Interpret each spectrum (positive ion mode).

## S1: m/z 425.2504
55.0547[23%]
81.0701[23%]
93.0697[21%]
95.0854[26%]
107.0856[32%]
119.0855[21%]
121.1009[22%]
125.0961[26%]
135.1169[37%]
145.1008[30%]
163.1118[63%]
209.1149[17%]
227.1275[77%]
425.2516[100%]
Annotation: By mass alone: 163.1118 C11H15O+, 145.1008 C11H13+, 135.1169 C10H15+, 125.0961 C8H13O+, 119.0855 C9H11+, 107.0856 C8H11+, 95.0854 C7H11+, 93.0697 C7H9+, 81.0701 C6H9+, 55.0547 C4H7+. Candidate ion formulas, none certain: C21H38NaO7+ (score 0.15, explains 100%). RT 290 s.

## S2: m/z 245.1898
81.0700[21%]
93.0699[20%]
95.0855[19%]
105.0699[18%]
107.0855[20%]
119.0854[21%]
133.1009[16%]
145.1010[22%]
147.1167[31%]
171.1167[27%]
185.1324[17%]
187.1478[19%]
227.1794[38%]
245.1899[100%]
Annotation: Losses from the precursor: H2O to 227.1794. By mass alone: 171.1167 C13H15+, 147.1167 C11H15+, 145.1010 C11H13+, 133.1009 C10H13+, 119.0854 C9H11+, 107.0855 C8H11+, 105.0699 C8H9+, 95.0855 C7H11+, 93.0699 C7H9+, 81.0700 C6H9+. RT 291 s.

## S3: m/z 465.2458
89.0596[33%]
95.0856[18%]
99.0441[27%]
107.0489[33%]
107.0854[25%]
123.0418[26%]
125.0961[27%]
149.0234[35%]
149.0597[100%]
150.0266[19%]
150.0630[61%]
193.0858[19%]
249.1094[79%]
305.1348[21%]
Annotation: By mass alone: 125.0961 C8H13O+, 107.0854 C8H11+, 107.0489 C7H7O+, 99.0441 C5H7O2+, 95.0856 C7H11+, 89.0596 C4H9O2+. Often a marker: 89.0596 (polyethylene glycol unit); isomers are possible. RT 292 s.

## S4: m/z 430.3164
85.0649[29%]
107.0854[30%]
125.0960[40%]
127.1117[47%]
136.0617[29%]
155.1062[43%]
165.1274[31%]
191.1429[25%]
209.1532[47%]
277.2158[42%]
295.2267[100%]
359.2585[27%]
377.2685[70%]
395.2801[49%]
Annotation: C23H44NO6+; most likely C23H40O6 as [M+NH4]+. No structure assigned. This scan alone may not settle the call. Confidence 0.84. RT 292 s.
Peaks: 395.2801: C23H39O5+ loss of H2O + NH3; 377.2685: C23H37O4+ loss of 2 H2O + NH3; 359.2585: C23H35O3+ loss of H9NO3; 295.2267: C18H31O3+ loss of C5H13NO3; 209.1532: C13H21O2+; 191.1429: C13H19O+; 165.1274: C11H17O+; 155.1062: C9H15O2+; 127.1117: C8H15O+; 125.0960: C8H13O+; 107.0854: C8H11+; 85.0649: C5H9O+

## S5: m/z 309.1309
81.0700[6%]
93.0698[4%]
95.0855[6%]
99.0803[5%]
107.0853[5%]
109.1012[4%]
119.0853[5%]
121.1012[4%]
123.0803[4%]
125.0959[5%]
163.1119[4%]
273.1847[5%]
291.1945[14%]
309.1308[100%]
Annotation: Ion formula probably C14H22NaO6+. Confidence 0.56. RT 293 s.
Peaks: 309.1308: C14H22NaO6+ precursor; 163.1119: C11H15O+ loss of C3H7NaO5; 125.0959: C8H13O+ loss of C6H9NaO5; 123.0803: C8H11O+ loss of C6H11NaO5; 119.0853: C9H11+ loss of C5H11NaO6; 109.1012: C8H13+; 107.0853: C8H11+; 99.0803: C6H11O+; 95.0855: C7H11+; 93.0698: C7H9+; 81.0700: C6H9+

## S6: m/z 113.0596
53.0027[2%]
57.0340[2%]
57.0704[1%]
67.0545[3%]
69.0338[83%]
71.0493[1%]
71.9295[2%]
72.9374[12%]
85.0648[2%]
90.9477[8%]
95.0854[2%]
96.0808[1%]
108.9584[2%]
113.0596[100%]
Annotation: [M+H-H2O]+ of C6H10O3; best candidate, uncertain: (Hydroxyethyl)methacrylate, C=C(C)C(=O)OCCO. Confidence 0.70. RT 294 s.
Peaks: 113.0596: C6H9O2+ precursor; 69.0338: C4H5O+ loss of C2H4O
Ranked candidates for C6H10O3 [M+H-H2O]+: (Hydroxyethyl)methacrylate, C=C(C)C(=O)OCCO (70%); other (30%)

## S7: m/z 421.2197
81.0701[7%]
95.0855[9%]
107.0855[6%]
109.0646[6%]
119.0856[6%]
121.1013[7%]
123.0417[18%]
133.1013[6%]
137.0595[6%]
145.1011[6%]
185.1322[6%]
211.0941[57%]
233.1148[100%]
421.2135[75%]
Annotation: By mass alone: 145.1011 C11H13+, 133.1013 C10H13+, 119.0856 C9H11+, 109.0646 C7H9O+, 107.0855 C8H11+, 95.0855 C7H11+, 81.0701 C6H9+. Candidate ion formulas, none certain: C21H34NaO7+ (score 0.27, explains 100%). RT 295 s.

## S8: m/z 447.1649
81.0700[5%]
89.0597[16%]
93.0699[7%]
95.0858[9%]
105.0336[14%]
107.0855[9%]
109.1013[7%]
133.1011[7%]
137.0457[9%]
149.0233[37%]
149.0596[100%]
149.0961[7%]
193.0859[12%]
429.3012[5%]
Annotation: C23H27O9+; most likely C23H26O9 as [M+H]+. No structure assigned. Likely class: Benzene and substituted derivatives. This scan alone may not settle the call. Confidence 0.75. RT 296 s.
Peaks: 193.0859: C11H13O3+; 149.0961: C10H13O+; 149.0596: C9H9O2+; 149.0233: C8H5O3+; 133.1011: C10H13+; 109.1013: C8H13+; 107.0855: C8H11+; 105.0336: C7H5O+; 95.0858: C7H11+; 93.0699: C7H9+; 89.0597: C4H9O2+; 81.0700: C6H9+

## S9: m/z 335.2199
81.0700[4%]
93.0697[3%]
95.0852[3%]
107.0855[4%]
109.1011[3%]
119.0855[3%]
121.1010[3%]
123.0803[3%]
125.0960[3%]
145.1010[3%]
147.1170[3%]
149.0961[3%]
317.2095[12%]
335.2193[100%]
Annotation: Ion formula probably C18H32NaO4+. This scan alone may not settle the call. Confidence 0.74. RT 297 s.
Peaks: 335.2193: C18H32NaO4+ precursor; 317.2095: C18H30NaO3+ loss of H2O; 149.0961: C10H13O+ loss of C8H19NaO3; 147.1170: C11H15+ loss of C7H17NaO4; 145.1010: C11H13+ loss of C7H19NaO4; 125.0960: C8H13O+; 123.0803: C8H11O+; 119.0855: C9H11+; 109.1011: C8H13+; 107.0855: C8H11+; 95.0852: C7H11+; 93.0697: C7H9+; 81.0700: C6H9+

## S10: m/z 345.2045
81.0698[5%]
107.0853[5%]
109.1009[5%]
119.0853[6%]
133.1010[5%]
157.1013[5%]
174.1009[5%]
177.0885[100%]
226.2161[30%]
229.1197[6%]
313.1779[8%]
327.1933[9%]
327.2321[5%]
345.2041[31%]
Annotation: Composition C21H29O4+; not identified further. This scan alone may not settle the call. Much of the strong signal is not assigned to this ion. RT 299 s.

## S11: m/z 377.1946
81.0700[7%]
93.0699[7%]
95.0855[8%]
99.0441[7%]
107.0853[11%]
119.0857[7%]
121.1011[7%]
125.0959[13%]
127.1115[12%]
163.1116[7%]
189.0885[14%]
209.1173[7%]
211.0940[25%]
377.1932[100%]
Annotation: Ion formula probably C19H30NaO6+. Another ion of the same compound would help confirm this. Confidence 0.83. RT 300 s.
Peaks: 377.1932: C19H30NaO6+ precursor; 211.0940: C9H16NaO4+ loss of C10H14O2; 209.1173: C12H17O3+ loss of C7H13NaO3; 189.0885: C10H14NaO2+ loss of C9H16O4; 163.1116: C11H15O+; 127.1115: C8H15O+; 125.0959: C8H13O+; 119.0857: C9H11+; 107.0853: C8H11+; 99.0441: C5H7O2+; 95.0855: C7H11+; 93.0699: C7H9+; 81.0700: C6H9+

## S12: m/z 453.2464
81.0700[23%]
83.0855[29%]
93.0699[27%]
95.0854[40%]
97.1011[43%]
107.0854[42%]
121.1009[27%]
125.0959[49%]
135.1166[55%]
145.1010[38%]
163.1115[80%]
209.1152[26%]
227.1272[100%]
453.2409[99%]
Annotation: The ion at 227.1272 would be the monomer if this is a proton-bound dimer. By mass alone: 163.1115 C11H15O+, 145.1010 C11H13+, 135.1166 C10H15+, 125.0959 C8H13O+, 107.0854 C8H11+, 97.1011 C7H13+, 95.0854 C7H11+, 93.0699 C7H9+, 83.0855 C6H11+, 81.0700 C6H9+. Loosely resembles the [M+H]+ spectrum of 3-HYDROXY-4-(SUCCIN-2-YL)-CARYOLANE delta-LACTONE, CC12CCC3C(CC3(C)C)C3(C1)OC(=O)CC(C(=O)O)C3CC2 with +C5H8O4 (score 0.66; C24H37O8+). RT 300 s.

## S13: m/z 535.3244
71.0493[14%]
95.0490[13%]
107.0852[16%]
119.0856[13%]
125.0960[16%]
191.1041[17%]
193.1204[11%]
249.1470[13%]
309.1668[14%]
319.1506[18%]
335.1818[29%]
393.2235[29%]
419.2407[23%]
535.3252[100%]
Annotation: By mass alone: 125.0960 C8H13O+, 119.0856 C9H11+, 107.0852 C8H11+, 95.0490 C6H7O+, 71.0493 C4H7O+. Candidate ion formulas, none certain: C28H48NaO8+ (score 0.18, explains 87%). RT 301 s.

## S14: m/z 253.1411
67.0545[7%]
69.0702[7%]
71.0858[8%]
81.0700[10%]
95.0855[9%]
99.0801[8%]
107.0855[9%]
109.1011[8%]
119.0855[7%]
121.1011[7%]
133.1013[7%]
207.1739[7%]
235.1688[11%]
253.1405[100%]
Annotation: Ion formula probably C12H22NaO4+. Confidence 0.87. RT 301 s.
Peaks: 253.1405: C12H22NaO4+ precursor; 133.1013: C10H13+ loss of C2H9NaO4; 119.0855: C9H11+ loss of C3H11NaO4; 109.1011: C8H13+ loss of C4H9NaO4; 107.0855: C8H11+ loss of C4H11NaO4; 99.0801: C6H11O+ loss of C6H11NaO3; 95.0855: C7H11+ loss of C5H11NaO4; 81.0700: C6H9+ loss of C6H13NaO4; 71.0858: C5H11+ loss of C7H11NaO4; 69.0702: C5H9+ loss of C7H13NaO4; 67.0545: C5H7+ loss of C7H15NaO4
Ranked candidates for C12H22O4 [M+Na]+: Dodecanedioic acid, O=C(O)CCCCCCCCCCC(=O)O (11%); other (89%)

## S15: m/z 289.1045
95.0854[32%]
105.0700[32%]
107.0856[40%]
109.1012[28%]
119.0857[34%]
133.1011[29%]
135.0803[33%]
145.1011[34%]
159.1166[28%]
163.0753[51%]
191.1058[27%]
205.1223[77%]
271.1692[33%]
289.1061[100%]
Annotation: By mass alone: 159.1166 C12H15+, 145.1011 C11H13+, 135.0803 C9H11O+, 133.1011 C10H13+, 119.0857 C9H11+, 109.1012 C8H13+, 107.0856 C8H11+, 105.0700 C8H9+, 95.0854 C7H11+. RT 302 s.

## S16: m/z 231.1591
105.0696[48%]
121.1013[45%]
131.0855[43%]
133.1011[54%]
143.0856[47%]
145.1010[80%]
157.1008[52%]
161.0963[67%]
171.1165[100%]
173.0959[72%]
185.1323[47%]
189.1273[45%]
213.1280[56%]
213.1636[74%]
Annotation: Ion formula probably C12H23O4+. This spectrum alone may not be enough to confirm it. Confidence 0.79. RT 303 s.
Peaks: 161.0963: C11H13O+ loss of CH10O3; 145.1010: C11H13+ loss of CH10O4; 143.0856: C11H11+ loss of CH12O4; 133.1011: C10H13+ loss of C2H10O4; 131.0855: C10H11+ loss of C2H12O4; 105.0696: C8H9+ loss of C4H14O4

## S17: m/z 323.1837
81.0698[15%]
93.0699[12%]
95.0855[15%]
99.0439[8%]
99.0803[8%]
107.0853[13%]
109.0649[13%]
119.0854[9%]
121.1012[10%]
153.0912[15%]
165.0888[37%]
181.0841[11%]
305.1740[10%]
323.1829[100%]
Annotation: Losses from the precursor: H2O to 305.1740. By mass alone: 153.0912 C9H13O2+, 119.0854 C9H11+, 109.0649 C7H9O+, 107.0853 C8H11+, 99.0803 C6H11O+, 99.0439 C5H7O2+, 95.0855 C7H11+, 93.0699 C7H9+, 81.0698 C6H9+. RT 305 s.

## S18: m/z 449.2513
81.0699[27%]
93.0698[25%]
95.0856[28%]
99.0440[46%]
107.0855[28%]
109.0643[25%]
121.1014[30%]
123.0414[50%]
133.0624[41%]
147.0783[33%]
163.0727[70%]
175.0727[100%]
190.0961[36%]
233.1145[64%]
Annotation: By mass alone: 109.0643 C7H9O+, 107.0855 C8H11+, 99.0440 C5H7O2+, 95.0856 C7H11+, 93.0698 C7H9+, 81.0699 C6H9+. Candidate ion formulas, none certain: C23H38NaO7+ (score 0.17, explains 100%). RT 306 s.

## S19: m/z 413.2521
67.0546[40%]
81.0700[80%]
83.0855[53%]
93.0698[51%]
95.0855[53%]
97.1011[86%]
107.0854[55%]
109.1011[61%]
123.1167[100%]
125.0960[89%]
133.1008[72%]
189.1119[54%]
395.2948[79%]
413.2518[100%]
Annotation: Ion formula probably C22H37O7+. Confidence 0.56. RT 306 s.
Peaks: 413.2518: C22H37O7+ precursor; 189.1119: C9H17O4+; 133.1008: C10H13+; 125.0960: C8H13O+; 123.1167: C9H15+; 109.1011: C8H13+; 107.0854: C8H11+; 97.1011: C7H13+; 95.0855: C7H11+; 93.0698: C7H9+; 83.0855: C6H11+; 81.0700: C6H9+; 67.0546: C5H7+

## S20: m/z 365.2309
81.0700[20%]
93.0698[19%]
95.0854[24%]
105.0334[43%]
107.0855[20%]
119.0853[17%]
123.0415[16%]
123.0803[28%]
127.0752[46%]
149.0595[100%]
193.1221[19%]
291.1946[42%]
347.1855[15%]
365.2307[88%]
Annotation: Ion formula probably C21H33O5+. This scan alone may not settle the call. Confidence 0.87. RT 306 s.
Peaks: 365.2307: C21H33O5+ precursor; 291.1946: C18H27O3+ loss of C3H6O2; 193.1221: C12H17O2+ loss of C9H16O3; 149.0595: C9H9O2+; 127.0752: C7H11O2+; 123.0803: C8H11O+; 119.0853: C9H11+; 107.0855: C8H11+; 105.0334: C7H5O+; 95.0854: C7H11+; 93.0698: C7H9+; 81.0700: C6H9+

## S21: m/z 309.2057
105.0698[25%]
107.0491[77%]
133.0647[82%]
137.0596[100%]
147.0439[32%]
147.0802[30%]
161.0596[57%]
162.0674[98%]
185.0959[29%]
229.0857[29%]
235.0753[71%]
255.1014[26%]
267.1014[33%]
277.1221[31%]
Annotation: Ion formula probably C18H29O4+. Confidence 0.79. RT 308 s.
Peaks: 162.0674: C10H10O2+•; 161.0596: C10H9O2+ loss of C8H20O2; 147.0802: C10H11O+ loss of C8H18O3; 147.0439: C9H7O2+ loss of C9H22O2; 137.0596: C8H9O2+ loss of C10H20O2; 133.0647: C9H9O+ loss of C9H20O3; 107.0491: C7H7O+; 105.0698: C8H9+

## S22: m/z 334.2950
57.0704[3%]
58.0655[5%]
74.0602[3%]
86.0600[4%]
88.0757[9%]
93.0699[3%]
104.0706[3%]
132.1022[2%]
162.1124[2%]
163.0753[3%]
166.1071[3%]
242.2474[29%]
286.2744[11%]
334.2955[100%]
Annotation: C18H40NO4+; most likely C18H39NO4 as [M+H]+. No structure assigned. Confidence 0.90. RT 310 s.
Peaks: 334.2955: C18H40NO4+ precursor; 286.2744: C17H36NO2+ loss of CH4O2; 242.2474: C15H32NO+ loss of C3H8O3; 166.1071: C6H16NO4+ loss of C12H24; 162.1124: C7H16NO3+ loss of C11H24O; 132.1022: C6H14NO2+; 104.0706: C4H10NO2+; 93.0699: C7H9+; 88.0757: C4H10NO+; 86.0600: C4H8NO+; 74.0602: C3H8NO+; 58.0655: C3H8N+; 57.0704: C4H9+
Ranked candidates for C18H39NO4 [M+H]+: CCCCCCCCCCCC[N+]([O-])(CCO)CCOCCO (in silico) (12%); 3-[2,3-dihydroxypropyl(dodecyl)amino]propane-1,2-diol, CCCCCCCCCCCCN(CC(O)CO)CC(O)CO (11%); other (77%)

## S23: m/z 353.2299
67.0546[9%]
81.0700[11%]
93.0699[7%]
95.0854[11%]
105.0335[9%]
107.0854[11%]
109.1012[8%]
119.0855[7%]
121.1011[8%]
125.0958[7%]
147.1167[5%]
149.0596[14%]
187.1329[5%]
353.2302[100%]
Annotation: Ion formula probably C18H34NaO5+. Confidence 0.79. RT 311 s.
Peaks: 353.2302: C18H34NaO5+ precursor; 187.1329: C10H19O3+ loss of C8H15NaO2; 149.0596: C9H9O2+; 147.1167: C11H15+; 125.0958: C8H13O+; 119.0855: C9H11+; 109.1012: C8H13+; 107.0854: C8H11+; 105.0335: C7H5O+; 95.0854: C7H11+; 93.0699: C7H9+; 81.0700: C6H9+; 67.0546: C5H7+

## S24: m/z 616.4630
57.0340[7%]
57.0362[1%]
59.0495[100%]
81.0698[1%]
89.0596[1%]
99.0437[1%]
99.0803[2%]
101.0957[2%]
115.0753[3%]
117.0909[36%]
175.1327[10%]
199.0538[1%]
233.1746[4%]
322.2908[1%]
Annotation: [M+NH4]+ of C30H62O11, probably PPG (10), CC(O)COC(C)COC(C)COC(C)COC(C)COC(C)COC(C)COC(C)COC(C)COC(C)CO. Likely class: Organooxygen compounds. Confidence 0.81. RT 314 s.
Peaks: 233.1746: C12H25O4+; 175.1327: C9H19O3+; 117.0909: C6H13O2+; 59.0495: C3H7O+; 57.0340: C3H5O+
Ranked candidates for C30H62O11 [M+NH4]+: PPG (10), CC(O)COC(C)COC(C)COC(C)COC(C)COC(C)COC(C)COC(C)COC(C)COC(C)CO (81%); CC(O)COC(C)COC(C)COC(C)COC(C)COCC(C)OCC(C)OCC(C)OCC(C)OCC(C)O (6%); other (13%)

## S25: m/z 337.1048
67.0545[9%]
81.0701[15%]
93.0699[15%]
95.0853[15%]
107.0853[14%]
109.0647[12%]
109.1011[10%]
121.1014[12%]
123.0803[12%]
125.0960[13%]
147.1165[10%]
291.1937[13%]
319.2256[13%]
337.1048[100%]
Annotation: C18H18NaO5+; most likely C18H18O5 as [M+Na]+. No structure assigned. Confidence 0.74. RT 314 s.
Peaks: 337.1048: C18H18NaO5+ precursor; 147.1165: C11H15+ loss of C7H3NaO5; 125.0960: C8H13O+; 123.0803: C8H11O+; 109.1011: C8H13+; 109.0647: C7H9O+; 107.0853: C8H11+; 95.0853: C7H11+; 93.0699: C7H9+; 81.0701: C6H9+; 67.0545: C5H7+

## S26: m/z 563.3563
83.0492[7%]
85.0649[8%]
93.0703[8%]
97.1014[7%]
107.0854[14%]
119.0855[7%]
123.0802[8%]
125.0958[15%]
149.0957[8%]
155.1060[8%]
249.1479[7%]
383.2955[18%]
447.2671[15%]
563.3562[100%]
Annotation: Ion formula probably C30H52NaO8+. This scan alone may not settle the call. Confidence 0.70. RT 315 s.
Peaks: 563.3562: C30H52NaO8+ precursor; 249.1479: C15H21O3+; 155.1060: C9H15O2+; 149.0957: C10H13O+; 125.0958: C8H13O+; 123.0802: C8H11O+; 119.0855: C9H11+; 107.0854: C8H11+; 97.1014: C7H13+; 93.0703: C7H9+; 85.0649: C5H9O+; 83.0492: C5H7O+
Ranked candidates for C30H52O8 [M+Na]+: CC(C)(O)C=CCC(C)(O)C1CCC(C)(C2CCC(C3(C)CCC(C(C)(O)CC=CC(C)(C)OO)O3)O2)O1 (15%); other (85%)

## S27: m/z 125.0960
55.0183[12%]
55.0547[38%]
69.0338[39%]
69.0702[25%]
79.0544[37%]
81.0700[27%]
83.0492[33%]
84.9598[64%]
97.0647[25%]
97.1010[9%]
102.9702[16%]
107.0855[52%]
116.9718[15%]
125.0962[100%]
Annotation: C8H13O+; most likely C8H12O as [M+H]+. No structure assigned. Confidence 0.74. RT 315 s.
Peaks: 125.0962: C8H13O+ precursor; 107.0855: C8H11+ loss of H2O; 97.1010: C7H13+ loss of CO; 97.0647: C6H9O+ loss of C2H4; 83.0492: C5H7O+ loss of C3H6; 81.0700: C6H9+ loss of C2H4O; 79.0544: C6H7+ loss of C2H6O; 69.0702: C5H9+ loss of C3H4O; 69.0338: C4H5O+ loss of C4H8; 55.0547: C4H7+ loss of C4H6O; 55.0183: C3H3O+ loss of C5H10

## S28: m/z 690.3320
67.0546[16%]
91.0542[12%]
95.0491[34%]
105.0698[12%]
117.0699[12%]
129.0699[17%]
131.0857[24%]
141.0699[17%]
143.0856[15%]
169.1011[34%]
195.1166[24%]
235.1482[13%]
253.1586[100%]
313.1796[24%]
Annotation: C32H52NO15+; most likely C32H48O15 as [M+NH4]+. No structure assigned. Confidence 0.81. RT 316 s.
Peaks: 313.1796: C20H25O3+; 253.1586: C18H21O+; 235.1482: C18H19+; 195.1166: C15H15+; 169.1011: C13H13+; 143.0856: C11H11+; 141.0699: C11H9+; 131.0857: C10H11+; 129.0699: C10H9+; 117.0699: C9H9+; 105.0698: C8H9+; 95.0491: C6H7O+; 91.0542: C7H7+; 67.0546: C5H7+

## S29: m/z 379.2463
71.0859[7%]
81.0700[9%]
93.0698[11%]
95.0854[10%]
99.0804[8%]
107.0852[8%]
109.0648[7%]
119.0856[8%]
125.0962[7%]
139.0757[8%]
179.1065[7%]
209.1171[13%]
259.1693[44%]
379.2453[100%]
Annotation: By mass alone: 139.0757 C8H11O2+, 125.0962 C8H13O+, 119.0856 C9H11+, 109.0648 C7H9O+, 107.0852 C8H11+, 99.0804 C6H11O+, 95.0854 C7H11+, 93.0698 C7H9+, 81.0700 C6H9+, 71.0859 C5H11+. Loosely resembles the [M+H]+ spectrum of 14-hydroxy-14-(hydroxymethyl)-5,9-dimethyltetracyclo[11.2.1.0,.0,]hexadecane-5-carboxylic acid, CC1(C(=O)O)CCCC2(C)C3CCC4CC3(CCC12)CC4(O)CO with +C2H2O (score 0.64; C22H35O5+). RT 316 s.

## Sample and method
Source given for the study: environmental samples
Mass spectrometer: Q Exactive
Study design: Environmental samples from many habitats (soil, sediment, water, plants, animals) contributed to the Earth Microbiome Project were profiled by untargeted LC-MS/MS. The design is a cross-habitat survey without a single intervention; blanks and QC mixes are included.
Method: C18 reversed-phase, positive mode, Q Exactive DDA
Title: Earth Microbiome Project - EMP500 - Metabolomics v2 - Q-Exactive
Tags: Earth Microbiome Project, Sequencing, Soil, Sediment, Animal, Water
